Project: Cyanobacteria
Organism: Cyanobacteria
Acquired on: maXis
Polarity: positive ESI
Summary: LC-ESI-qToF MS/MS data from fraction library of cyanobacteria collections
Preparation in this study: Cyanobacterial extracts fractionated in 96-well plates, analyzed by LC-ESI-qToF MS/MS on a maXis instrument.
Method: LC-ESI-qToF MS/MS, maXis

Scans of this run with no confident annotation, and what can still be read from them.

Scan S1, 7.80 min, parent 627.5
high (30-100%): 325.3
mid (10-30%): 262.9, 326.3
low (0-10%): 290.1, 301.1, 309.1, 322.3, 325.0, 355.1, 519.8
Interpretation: Best ion formula, uncertain: C40H67O5+.

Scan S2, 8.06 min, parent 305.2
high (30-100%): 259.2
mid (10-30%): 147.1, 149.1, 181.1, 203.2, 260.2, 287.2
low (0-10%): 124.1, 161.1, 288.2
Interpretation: Best ion formula, uncertain: C18H29N2O2+.

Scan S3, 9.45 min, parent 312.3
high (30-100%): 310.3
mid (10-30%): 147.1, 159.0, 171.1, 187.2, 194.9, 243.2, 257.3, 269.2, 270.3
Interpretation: Best ion formula, uncertain: C19H38NO2+. A better scan would help confirm this.

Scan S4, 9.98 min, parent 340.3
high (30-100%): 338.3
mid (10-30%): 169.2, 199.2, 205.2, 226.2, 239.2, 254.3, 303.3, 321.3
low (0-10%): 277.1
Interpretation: Best ion formula, uncertain: C20H38NO3+.

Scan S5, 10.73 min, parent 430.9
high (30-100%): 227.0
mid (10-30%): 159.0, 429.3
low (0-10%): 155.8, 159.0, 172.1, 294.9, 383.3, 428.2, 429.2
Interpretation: Likely inorganic or metal-containing ion. A better scan would help confirm this. Confidence 0.73.

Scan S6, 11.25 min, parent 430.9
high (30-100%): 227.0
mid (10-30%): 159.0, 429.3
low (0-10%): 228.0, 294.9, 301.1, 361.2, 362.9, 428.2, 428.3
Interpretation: Likely inorganic or metal-containing ion. Confidence 0.80.

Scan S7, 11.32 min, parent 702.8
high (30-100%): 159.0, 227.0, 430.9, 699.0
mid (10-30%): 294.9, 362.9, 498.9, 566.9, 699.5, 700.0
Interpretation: Likely salt cluster ion: C9H8O16ClF3Na7K2+. Confidence 0.51.

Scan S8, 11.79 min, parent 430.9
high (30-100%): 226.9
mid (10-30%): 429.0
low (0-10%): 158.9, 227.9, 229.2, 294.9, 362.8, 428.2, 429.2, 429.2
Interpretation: Likely inorganic or metal-containing ion. A better scan would help confirm this. Confidence 0.68.

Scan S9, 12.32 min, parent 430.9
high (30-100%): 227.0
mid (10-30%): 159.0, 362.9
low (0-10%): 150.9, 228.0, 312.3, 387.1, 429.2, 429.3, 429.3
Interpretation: Likely inorganic or metal-containing ion. Confidence 0.80.

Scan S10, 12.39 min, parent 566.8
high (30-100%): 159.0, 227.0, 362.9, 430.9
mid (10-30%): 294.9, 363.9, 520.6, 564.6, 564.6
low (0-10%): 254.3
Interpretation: Likely inorganic or metal-containing ion. Confidence 0.80.

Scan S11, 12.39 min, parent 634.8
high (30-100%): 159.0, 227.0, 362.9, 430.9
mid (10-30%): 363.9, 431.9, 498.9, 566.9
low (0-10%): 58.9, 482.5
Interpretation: Likely inorganic or metal-containing ion. A better scan would help confirm this. Confidence 0.76.

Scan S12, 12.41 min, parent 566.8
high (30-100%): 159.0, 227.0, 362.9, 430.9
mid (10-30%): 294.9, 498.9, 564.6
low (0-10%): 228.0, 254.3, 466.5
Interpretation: Likely inorganic or metal-containing ion. Confidence 0.80.

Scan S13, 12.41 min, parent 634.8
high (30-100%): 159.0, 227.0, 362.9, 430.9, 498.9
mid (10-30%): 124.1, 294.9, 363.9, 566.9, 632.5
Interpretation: Likely inorganic or metal-containing ion. A better scan would help confirm this. Confidence 0.74.

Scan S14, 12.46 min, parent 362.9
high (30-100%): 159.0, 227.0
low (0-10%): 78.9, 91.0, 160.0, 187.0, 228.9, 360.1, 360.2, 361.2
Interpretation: Likely inorganic or metal-containing ion. Confidence 0.80.

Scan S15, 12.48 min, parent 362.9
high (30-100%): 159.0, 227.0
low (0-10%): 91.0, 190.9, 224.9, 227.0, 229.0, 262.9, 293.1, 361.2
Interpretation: Likely inorganic or metal-containing ion. Confidence 0.80.
